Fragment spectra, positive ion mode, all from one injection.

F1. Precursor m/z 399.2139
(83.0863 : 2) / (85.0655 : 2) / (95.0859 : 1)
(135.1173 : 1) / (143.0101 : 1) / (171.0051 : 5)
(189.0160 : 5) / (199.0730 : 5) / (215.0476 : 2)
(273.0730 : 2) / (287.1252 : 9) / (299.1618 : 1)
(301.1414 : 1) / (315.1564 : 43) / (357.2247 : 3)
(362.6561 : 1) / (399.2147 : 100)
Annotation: Ranked ion formulas (unconfirmed): C17H36O8P+, score 0.63; C22H32NaO5+, score 0.15. Top candidate: [M+H]+ of C17H35O8P. Assuming C17H36O8P+: fragments: 315.1564 C12H28O7P+, 287.1252 C10H24O7P+, 199.0730 C6H16O5P+, 189.0160 C3H10O7P+, 171.0051 C3H8O6P+, 85.0655 C5H9O+, 83.0863 C6H11+. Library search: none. Elutes at 10.8 min.

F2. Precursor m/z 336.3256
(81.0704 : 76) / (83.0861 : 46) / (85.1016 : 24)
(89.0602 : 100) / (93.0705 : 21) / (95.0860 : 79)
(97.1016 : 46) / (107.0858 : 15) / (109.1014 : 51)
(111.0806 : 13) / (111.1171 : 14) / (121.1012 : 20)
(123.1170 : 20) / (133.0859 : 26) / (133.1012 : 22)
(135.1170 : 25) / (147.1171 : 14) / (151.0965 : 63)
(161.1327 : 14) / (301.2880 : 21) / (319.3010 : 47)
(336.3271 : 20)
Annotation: Best ion formula, uncertain: C22H42NO+. (p = 0.87). Elutes at 10.9 min.
Fragment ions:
- 336.3271 = C22H42NO+ (precursor)
- 161.1327 = C12H17+
- 147.1171 = C11H15+
- 135.1170 = C10H15+
- 133.1012 = C10H13+
- 123.1170 = C9H15+
- 121.1012 = C9H13+
- 111.1171 = C8H15+
- 111.0806 = C7H11O+
- 109.1014 = C8H13+
- 107.0858 = C8H11+
- 97.1016 = C7H13+
- 95.0860 = C7H11+
- 93.0705 = C7H9+
- 85.1016 = C6H13+
- 83.0861 = C6H11+
- 81.0704 = C6H9+

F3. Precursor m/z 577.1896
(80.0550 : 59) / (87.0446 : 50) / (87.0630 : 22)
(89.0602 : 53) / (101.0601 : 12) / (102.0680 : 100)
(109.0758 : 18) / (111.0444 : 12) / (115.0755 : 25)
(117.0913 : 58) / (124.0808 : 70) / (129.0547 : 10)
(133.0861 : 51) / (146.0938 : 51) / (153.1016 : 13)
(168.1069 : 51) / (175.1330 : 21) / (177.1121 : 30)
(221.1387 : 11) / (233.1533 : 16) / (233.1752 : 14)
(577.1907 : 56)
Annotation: Low-mass fragments fit 133.0861 C6H13O3+, 129.0547 C6H9O3+, 117.0913 C6H13O2+, 115.0755 C6H11O2+, 111.0444 C6H7O2+, 109.0758 C6H9N2+, 101.0601 C5H9O2+, 89.0602 C4H9O2+, 87.0446 C4H7O2+. Formula: undetermined. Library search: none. Elutes at 11.0 min.

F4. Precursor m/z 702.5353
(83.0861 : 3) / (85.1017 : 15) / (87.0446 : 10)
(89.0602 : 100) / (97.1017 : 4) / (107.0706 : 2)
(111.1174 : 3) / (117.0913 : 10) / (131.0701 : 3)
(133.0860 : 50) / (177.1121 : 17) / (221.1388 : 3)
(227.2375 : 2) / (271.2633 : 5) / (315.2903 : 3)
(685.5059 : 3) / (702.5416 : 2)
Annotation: Ion C35H76NO12+, likely [M+NH4]+ of C35H72O12; structure open. Likely class: Organooxygen compounds. (p = 0.80). Elutes at 11.0 min.
Fragment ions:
- 702.5416 = C35H76NO12+ (precursor)
- 271.2633 = C17H35O2+
- 177.1121 = C8H17O4+
- 133.0860 = C6H13O3+
- 117.0913 = C6H13O2+
- 97.1017 = C7H13+
- 89.0602 = C4H9O2+
- 87.0446 = C4H7O2+
- 85.1017 = C6H13+
Structure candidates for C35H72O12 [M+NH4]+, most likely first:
- CCCCCCCCCCCCCOCCOCCOCCOCCOCCOCCOCCOCCOCCOCCOCCO: 0.47
- CC(C)CCCCCCCCCCOCCOCCOCCOCCOCCOCCOCCOCCOCCOCCOCCO: 0.04
- other: 0.49

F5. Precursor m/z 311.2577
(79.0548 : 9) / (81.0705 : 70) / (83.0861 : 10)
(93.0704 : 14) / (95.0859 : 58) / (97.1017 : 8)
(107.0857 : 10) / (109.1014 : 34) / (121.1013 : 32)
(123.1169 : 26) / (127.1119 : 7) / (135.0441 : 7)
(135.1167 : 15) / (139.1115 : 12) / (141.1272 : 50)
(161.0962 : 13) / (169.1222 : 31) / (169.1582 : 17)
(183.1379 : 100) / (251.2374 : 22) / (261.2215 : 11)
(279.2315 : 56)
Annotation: Likely the lipid FA 18:2;O methyl ester (C19H34O3, [M+H]+). (p = 0.80). Elutes at 11.1 min.
Fragment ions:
- 279.2315 = C18H31O2+
- 261.2215 = C18H29O+
- 251.2374 = C17H31O+
- 183.1379 = C11H19O2+
- 169.1582 = C11H21O+
- 169.1222 = C10H17O2+
- 161.0962 = C11H13O+
- 141.1272 = C9H17O+
- 139.1115 = C9H15O+
- 135.1167 = C10H15+
- 127.1119 = C8H15O+
- 123.1169 = C9H15+
- 121.1013 = C9H13+
- 109.1014 = C8H13+
- 107.0857 = C8H11+
- 97.1017 = C7H13+
- 95.0859 = C7H11+
- 93.0704 = C7H9+
- 83.0861 = C6H11+
- 81.0705 = C6H9+
- 79.0548 = C6H7+

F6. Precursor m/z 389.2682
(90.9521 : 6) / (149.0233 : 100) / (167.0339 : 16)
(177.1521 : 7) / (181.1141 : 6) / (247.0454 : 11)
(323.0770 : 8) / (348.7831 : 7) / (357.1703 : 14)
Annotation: Best ion formula, uncertain: C24H37O4+. (p = 0.73). Elutes at 11.1 min.
Fragment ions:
- 167.0339 = C8H7O4+
- 149.0233 = C8H5O3+
Structure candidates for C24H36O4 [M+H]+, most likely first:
- 2-hexadec-15-enoxycarbonylbenzoic acid, C=CCCCCCCCCCCCCCCOC(=O)c1ccccc1C(=O)O: 0.14
- 2-[(E)-hexadec-14-enoxy]carbonylbenzoic acid, CC=CCCCCCCCCCCCCCOC(=O)c1ccccc1C(=O)O: 0.04
- 2-[(E)-hexadec-8-enoxy]carbonylbenzoic acid, CCCCCCCC=CCCCCCCCOC(=O)c1ccccc1C(=O)O: 0.04
- 2-[(E)-hexadec-10-enoxy]carbonylbenzoic acid, CCCCCC=CCCCCCCCCCOC(=O)c1ccccc1C(=O)O: 0.03
- other: 0.75

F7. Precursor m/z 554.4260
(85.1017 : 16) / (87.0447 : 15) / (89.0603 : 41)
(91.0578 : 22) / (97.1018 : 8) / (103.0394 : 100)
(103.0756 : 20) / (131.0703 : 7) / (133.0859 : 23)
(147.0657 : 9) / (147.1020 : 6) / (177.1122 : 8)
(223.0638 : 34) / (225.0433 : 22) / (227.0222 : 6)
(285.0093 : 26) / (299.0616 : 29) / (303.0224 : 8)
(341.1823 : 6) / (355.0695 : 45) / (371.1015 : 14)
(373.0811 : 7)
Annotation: Low-mass fragments fit 147.1020 C7H15O3+, 147.0657 C6H11O4+, 133.0859 C6H13O3+, 131.0703 C6H11O3+, 103.0756 C5H11O2+, 103.0394 C4H7O3+, 89.0603 C4H9O2+, 85.1017 C6H13+. Formula: undetermined. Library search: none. Elutes at 11.2 min.

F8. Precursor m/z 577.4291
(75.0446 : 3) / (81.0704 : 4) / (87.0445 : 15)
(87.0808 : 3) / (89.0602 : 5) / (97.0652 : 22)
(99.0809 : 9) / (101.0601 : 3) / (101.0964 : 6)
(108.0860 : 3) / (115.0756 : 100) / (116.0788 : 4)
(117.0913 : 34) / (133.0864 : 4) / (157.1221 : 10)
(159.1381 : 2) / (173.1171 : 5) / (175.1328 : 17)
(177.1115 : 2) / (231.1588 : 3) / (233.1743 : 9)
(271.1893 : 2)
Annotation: Low-mass fragments fit 173.1171 C9H17O3+, 157.1221 C9H17O2+, 117.0913 C6H13O2+, 115.0756 C6H11O2+, 101.0964 C6H13O+, 99.0809 C6H11O+, 97.0652 C6H9O+, 87.0445 C4H7O2+. Ranked ion formulas (unconfirmed): C31H61O9+, score 0.21. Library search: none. Elutes at 11.2 min.

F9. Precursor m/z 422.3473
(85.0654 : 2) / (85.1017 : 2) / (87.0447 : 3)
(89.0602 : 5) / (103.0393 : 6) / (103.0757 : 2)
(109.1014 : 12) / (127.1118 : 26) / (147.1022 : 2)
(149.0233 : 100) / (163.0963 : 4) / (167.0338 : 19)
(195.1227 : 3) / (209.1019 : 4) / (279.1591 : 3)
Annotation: Low-mass fragments fit 167.0338 C8H7O4+, 127.1118 C8H15O+, 109.1014 C8H13+, 103.0393 C4H7O3+. Formula: undetermined. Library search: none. Elutes at 11.2 min.

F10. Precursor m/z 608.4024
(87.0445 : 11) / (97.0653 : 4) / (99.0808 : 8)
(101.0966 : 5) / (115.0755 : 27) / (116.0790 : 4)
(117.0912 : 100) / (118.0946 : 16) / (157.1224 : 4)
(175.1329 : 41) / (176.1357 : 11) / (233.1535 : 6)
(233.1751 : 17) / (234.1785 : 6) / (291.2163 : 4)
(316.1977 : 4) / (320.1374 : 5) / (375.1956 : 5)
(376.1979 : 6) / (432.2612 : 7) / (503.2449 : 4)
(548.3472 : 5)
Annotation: Low-mass fragments fit 117.0912 C6H13O2+, 115.0755 C6H11O2+, 101.0966 C6H13O+, 99.0808 C6H11O+, 87.0445 C4H7O2+. Formula: undetermined. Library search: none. Elutes at 11.3 min.

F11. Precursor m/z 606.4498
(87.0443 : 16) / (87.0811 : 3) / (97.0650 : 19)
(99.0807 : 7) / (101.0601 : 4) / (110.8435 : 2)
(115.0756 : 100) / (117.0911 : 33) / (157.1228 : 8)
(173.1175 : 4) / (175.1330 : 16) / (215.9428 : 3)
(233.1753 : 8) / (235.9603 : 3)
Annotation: Low-mass fragments fit 157.1228 C9H17O2+, 117.0911 C6H13O2+, 115.0756 C6H11O2+, 99.0807 C6H11O+, 97.0650 C6H9O+, 87.0443 C4H7O2+. Ranked ion formulas (unconfirmed): C32H65NO7P+, score 0.23; C39H60NO4+, score 0.14. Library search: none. Elutes at 11.3 min.

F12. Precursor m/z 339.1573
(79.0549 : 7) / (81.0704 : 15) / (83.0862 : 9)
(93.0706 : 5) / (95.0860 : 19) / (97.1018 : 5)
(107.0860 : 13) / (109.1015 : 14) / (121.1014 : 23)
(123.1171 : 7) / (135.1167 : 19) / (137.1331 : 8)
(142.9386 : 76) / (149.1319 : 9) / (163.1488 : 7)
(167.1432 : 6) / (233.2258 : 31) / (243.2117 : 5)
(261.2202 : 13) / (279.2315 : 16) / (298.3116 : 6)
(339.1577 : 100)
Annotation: Low-mass fragments fit 167.1432 C11H19O+, 163.1488 C12H19+, 137.1331 C10H17+, 135.1167 C10H15+, 123.1171 C9H15+, 121.1014 C9H13+, 109.1015 C8H13+, 107.0860 C8H11+, 97.1018 C7H13+, 95.0860 C7H11+, 81.0704 C6H9+. Formula: undetermined. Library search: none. Elutes at 11.4 min.

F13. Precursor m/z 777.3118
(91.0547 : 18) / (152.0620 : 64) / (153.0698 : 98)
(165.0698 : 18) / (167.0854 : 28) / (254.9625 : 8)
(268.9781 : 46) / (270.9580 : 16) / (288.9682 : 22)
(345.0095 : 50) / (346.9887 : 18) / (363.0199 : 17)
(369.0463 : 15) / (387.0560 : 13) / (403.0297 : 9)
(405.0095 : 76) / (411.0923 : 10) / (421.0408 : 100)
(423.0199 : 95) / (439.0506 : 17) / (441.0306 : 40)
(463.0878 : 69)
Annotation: Low-mass fragments fit 91.0547 C7H7+. Formula: undetermined. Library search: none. Elutes at 11.4 min.

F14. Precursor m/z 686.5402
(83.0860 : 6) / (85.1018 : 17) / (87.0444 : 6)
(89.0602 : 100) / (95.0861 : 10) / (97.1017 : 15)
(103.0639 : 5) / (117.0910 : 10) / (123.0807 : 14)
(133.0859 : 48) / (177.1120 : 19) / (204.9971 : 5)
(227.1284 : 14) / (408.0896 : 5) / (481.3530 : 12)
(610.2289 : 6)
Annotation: Best ion formula, uncertain: C35H76NO11+. This spectrum alone may not be enough to confirm it. (p = 0.58). Elutes at 11.5 min.
Fragment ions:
- 227.1284 = C12H19O4+
- 177.1120 = C8H17O4+
- 133.0859 = C6H13O3+
- 123.0807 = C8H11O+
- 117.0910 = C6H13O2+
- 97.1017 = C7H13+
- 95.0861 = C7H11+
- 89.0602 = C4H9O2+
- 87.0444 = C4H7O2+
- 85.1018 = C6H13+
- 83.0860 = C6H11+

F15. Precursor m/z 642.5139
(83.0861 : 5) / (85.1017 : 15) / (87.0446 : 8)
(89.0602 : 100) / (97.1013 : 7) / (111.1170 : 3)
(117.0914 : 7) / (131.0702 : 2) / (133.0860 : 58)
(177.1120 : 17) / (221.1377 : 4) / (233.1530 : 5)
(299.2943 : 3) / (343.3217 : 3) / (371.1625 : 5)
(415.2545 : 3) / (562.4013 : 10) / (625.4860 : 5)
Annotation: [M+NH4]+ of C33H68O10; a weak lead is CCCCCCCCCCCCCCCOCCOCCOCCOCCOCCOCCOCCOCCOCCO or something close to it. Likely class: Organooxygen compounds. (p = 0.51). Elutes at 11.5 min.
Fragment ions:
- 233.1530 = C15H21O2+
- 221.1377 = C10H21O5+
- 177.1120 = C8H17O4+
- 133.0860 = C6H13O3+
- 117.0914 = C6H13O2+
- 97.1013 = C7H13+
- 89.0602 = C4H9O2+
- 87.0446 = C4H7O2+
- 85.1017 = C6H13+
- 83.0861 = C6H11+
Structure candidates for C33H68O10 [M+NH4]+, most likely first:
- CCCCCCCCCCCCCCCOCCOCCOCCOCCOCCOCCOCCOCCOCCO: 0.51
- other: 0.49

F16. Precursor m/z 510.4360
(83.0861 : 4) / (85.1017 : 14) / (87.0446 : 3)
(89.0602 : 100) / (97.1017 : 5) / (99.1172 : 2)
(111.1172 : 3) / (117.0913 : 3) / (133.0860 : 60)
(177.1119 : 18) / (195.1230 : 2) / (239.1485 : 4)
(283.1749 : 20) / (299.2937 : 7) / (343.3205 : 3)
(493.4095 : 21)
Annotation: [M+NH4]+ of C27H56O7; a weak lead is CCCCCCCCCCCCCCCOCCOCCOCCOCCOCCOCCO or something close to it. (p = 0.51). Elutes at 11.5 min.
Fragment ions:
- 493.4095 = C27H57O7+
- 283.1749 = C12H27O7+
- 97.1017 = C7H13+
- 85.1017 = C6H13+
Structure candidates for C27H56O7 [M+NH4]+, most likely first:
- CCCCCCCCCCCCCCCOCCOCCOCCOCCOCCOCCO: 0.51
- other: 0.49

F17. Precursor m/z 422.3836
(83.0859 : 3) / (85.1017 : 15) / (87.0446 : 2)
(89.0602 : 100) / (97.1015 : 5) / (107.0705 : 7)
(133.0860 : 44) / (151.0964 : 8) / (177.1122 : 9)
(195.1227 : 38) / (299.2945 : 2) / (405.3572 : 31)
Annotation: [M+NH4]+ of C23H48O5; a weak lead is 2-[2-[2-(2-pentadecoxyethoxy)ethoxy]ethoxy]ethanol, CCCCCCCCCCCCCCCOCCOCCOCCOCCO or something close to it. (p = 0.52). Elutes at 11.6 min.
Fragment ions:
- 405.3572 = C23H49O5+
- 195.1227 = C8H19O5+
- 151.0964 = C6H15O4+
- 107.0705 = C4H11O3+
- 97.1015 = C7H13+
- 85.1017 = C6H13+
Structure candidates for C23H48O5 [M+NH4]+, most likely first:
- 2-[2-[2-(2-pentadecoxyethoxy)ethoxy]ethoxy]ethanol, CCCCCCCCCCCCCCCOCCOCCOCCOCCO: 0.52
- other: 0.48

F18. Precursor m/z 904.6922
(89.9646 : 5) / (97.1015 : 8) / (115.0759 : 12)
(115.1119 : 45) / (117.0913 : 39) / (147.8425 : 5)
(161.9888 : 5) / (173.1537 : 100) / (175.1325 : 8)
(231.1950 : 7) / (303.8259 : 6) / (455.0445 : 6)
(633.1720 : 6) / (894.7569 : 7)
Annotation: Best ion formula, uncertain: C46H98NO15+. (p = 0.66). Elutes at 11.6 min.
Fragment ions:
- 231.1950 = C13H27O3+
- 175.1325 = C9H19O3+
- 173.1537 = C10H21O2+
- 117.0913 = C6H13O2+
- 115.1119 = C7H15O+
- 115.0759 = C6H11O2+
- 97.1015 = C7H13+
Structure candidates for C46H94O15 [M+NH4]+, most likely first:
- CCCCOCC(C)OCC(C)OCC(C)OCC(C)OCC(C)OCC(C)OCC(C)OCC(C)OCC(C)OCC(C)OCC(C)OCC(C)OCC(C)OCC(C)O: 0.43
- CCCCOC(C)COC(C)COC(C)COC(C)COC(C)COC(C)COC(C)COC(C)COC(C)COC(C)COC(C)COC(C)COC(C)COC(C)CO: 0.09
- other: 0.48

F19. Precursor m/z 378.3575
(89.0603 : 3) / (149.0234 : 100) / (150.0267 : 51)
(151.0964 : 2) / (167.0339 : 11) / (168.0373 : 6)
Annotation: Ion formula C21H48NO4+; adduct and structure open. A better scan would help confirm this. Elutes at 11.6 min.

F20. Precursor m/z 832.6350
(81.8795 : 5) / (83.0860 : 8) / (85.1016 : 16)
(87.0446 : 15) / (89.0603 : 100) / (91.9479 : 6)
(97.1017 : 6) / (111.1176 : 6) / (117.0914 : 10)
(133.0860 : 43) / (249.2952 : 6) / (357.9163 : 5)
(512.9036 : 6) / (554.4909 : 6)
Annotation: [M+NH4]+ of C42H86O14; a weak lead is CCCCCCCCCCCCCCCCOCCOCCOCCOCCOCCOCCOCCOCCOCCOCCOCCOCCOCCO or something close to it. Likely class: Organooxygen compounds. (p = 0.51). Elutes at 11.7 min.
Fragment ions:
- 133.0860 = C6H13O3+
- 117.0914 = C6H13O2+
- 111.1176 = C8H15+
- 97.1017 = C7H13+
- 89.0603 = C4H9O2+
- 87.0446 = C4H7O2+
- 85.1016 = C6H13+
- 83.0860 = C6H11+

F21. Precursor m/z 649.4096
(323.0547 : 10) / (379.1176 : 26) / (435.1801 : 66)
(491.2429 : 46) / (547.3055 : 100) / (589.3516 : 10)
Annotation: Ranked ion formulas (unconfirmed): C40H57O7+, score 0.86. Top candidate: [M+H]+ of C40H56O7. Assuming C40H57O7+: fragments: 589.3516 C37H49O6+, 547.3055 C34H43O6+, 491.2429 C30H35O6+, 435.1801 C26H27O6+, 379.1176 C22H19O6+, 323.0547 C18H11O6+. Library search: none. Elutes at 12.1 min.

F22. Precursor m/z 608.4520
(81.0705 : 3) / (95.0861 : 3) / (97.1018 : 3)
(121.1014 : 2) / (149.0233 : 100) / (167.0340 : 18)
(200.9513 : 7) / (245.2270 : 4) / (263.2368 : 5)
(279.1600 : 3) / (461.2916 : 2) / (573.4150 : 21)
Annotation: Best ion formula, uncertain: C35H62NO7+. This ion alone may not settle the call. (p = 0.70). Elutes at 12.2 min.
Fragment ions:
- 573.4150 = C35H57O6+
- 263.2368 = C18H31O+
- 245.2270 = C18H29+
- 167.0340 = C8H7O4+
- 149.0233 = C8H5O3+

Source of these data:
Instrument: Q Exactive
Run details: method: C18 reverse phase, Q Exactive; run type: blank
Data set: DOM samples from Aruba 2019
